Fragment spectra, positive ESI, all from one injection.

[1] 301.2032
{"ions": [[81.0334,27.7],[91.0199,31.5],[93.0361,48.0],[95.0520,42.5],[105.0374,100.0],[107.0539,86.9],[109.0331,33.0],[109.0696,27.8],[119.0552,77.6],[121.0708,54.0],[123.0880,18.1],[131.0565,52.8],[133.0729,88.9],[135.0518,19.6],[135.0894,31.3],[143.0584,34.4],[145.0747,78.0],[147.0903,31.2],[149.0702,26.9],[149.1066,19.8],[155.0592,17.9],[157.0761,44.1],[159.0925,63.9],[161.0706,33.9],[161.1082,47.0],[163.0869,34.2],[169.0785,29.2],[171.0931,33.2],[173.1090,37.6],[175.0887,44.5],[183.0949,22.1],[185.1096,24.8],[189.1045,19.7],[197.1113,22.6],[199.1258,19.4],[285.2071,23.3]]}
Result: By mass alone: 157.0761 C10H9N2+, 81.0334 C5H5O+. Observed at 221 s.

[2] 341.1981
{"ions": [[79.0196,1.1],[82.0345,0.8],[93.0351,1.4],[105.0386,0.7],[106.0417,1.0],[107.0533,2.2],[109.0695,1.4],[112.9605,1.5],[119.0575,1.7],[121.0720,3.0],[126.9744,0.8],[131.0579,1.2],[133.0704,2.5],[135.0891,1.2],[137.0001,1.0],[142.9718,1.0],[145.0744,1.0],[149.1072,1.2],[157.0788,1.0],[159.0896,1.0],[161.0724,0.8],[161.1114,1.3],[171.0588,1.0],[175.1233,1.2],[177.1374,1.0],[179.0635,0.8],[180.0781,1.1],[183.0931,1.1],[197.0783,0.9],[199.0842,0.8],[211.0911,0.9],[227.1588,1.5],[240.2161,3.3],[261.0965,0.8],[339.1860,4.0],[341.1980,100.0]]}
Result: By mass alone: 149.1072 C9H13N2+. Observed at 222 s.

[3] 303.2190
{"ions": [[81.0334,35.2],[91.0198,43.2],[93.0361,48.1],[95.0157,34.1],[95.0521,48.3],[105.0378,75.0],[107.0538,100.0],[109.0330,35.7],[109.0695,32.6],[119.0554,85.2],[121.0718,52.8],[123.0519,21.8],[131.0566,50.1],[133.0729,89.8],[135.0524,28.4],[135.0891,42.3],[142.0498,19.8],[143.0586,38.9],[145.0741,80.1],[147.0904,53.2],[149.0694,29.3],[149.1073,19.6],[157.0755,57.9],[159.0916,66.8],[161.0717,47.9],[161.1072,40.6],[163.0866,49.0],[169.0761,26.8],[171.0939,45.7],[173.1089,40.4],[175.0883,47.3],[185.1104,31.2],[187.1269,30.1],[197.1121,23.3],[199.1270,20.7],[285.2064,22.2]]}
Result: By mass alone: 161.1072 C10H13N2+, 159.0916 C10H11N2+, 157.0755 C10H9N2+, 149.1073 C9H13N2+, 81.0334 C5H5O+. Observed at 223 s.

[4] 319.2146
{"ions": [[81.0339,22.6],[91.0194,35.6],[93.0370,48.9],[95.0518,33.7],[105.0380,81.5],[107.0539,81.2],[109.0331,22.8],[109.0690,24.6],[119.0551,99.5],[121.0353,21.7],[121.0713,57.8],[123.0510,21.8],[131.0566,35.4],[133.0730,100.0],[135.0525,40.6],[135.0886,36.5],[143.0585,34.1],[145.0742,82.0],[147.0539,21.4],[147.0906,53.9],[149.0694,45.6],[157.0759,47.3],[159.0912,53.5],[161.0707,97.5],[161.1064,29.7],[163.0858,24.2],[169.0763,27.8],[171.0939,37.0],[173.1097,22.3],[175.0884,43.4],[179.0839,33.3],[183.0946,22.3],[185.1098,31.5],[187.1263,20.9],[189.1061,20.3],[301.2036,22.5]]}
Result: Losses from the precursor: H2O to 301.2036. By mass alone: 159.0912 C10H11N2+, 157.0759 C10H9N2+, 81.0339 C5H5O+. Observed at 223 s.

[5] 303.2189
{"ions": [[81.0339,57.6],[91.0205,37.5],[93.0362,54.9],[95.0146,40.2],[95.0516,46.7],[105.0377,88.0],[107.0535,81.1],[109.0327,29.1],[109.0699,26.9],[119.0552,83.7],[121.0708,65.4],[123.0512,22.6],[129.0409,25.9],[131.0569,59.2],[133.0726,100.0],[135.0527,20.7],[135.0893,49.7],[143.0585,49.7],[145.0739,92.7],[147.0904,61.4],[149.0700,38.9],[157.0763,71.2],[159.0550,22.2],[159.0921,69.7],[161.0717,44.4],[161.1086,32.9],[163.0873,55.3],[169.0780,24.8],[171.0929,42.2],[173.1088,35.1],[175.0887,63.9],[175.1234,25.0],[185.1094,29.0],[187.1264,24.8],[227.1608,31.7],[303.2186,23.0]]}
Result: By mass alone: 159.0921 C10H11N2+, 157.0763 C10H9N2+, 81.0339 C5H5O+. Observed at 224 s.

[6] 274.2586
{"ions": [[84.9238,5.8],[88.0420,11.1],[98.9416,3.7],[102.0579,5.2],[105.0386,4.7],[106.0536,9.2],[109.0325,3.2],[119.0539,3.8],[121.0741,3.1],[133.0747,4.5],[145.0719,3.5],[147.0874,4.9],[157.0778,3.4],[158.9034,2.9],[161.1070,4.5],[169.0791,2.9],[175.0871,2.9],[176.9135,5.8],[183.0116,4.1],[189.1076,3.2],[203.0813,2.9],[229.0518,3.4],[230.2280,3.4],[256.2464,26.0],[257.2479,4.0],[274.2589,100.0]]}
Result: Losses from the precursor: H2O to 256.2464. Observed at 227 s.

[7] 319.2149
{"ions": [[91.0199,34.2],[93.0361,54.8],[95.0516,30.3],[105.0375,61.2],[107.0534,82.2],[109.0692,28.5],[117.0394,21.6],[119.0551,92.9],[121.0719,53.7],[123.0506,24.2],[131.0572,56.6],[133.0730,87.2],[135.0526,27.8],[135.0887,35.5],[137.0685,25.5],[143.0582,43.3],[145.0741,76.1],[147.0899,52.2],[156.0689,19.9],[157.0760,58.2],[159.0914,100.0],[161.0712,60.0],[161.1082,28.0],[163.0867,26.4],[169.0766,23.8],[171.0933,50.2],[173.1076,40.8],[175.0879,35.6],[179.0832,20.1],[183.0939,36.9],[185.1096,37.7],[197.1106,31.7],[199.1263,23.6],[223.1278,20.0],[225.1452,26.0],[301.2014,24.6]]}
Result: By mass alone: 173.1076 C11H13N2+, 169.0766 C11H9N2+, 159.0914 C10H11N2+, 157.0760 C10H9N2+. Observed at 227 s.

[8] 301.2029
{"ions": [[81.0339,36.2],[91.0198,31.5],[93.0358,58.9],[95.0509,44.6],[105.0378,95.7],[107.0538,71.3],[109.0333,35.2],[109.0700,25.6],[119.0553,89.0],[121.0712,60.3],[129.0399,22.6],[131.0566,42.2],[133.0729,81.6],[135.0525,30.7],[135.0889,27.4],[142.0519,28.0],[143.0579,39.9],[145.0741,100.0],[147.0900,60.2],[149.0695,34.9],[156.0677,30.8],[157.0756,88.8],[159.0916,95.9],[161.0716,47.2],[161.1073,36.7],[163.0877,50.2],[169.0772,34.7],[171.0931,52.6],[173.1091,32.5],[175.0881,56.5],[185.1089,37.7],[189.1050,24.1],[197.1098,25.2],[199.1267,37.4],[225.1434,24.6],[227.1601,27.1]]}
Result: By mass alone: 161.1073 C10H13N2+, 159.0916 C10H11N2+, 157.0756 C10H9N2+, 81.0339 C5H5O+. Observed at 228 s.

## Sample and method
Organism or sample type: Sarcophyton glaucum
Instrument: maXis
Extract: dichloromethane-methanol (1:1)
Genotype: clade F
Material: soft coral tissue, dried
Latitude and longitude as deposited: 7.21 N, 134.38 E
Method: C18 reverse phase, ESI positive, maXis
Data set: Sarcophyton coral samples from Palau
Keywords: coral
Accession: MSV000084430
